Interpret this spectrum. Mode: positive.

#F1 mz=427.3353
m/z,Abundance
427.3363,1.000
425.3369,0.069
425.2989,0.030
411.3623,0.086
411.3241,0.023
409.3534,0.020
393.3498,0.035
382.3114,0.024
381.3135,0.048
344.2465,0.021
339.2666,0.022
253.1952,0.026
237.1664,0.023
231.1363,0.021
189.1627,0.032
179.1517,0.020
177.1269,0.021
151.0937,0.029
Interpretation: Mass differences fit CH3NO to 382.3114. No confident formula. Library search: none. RT 315 s.

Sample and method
Organism or sample type: Homo sapiens
Acquired on: maXis
Study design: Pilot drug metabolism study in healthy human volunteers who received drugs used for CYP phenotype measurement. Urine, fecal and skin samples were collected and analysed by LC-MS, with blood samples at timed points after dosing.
This injection: clinical group: healthy; material: skin
Data set: DrugMetabolism
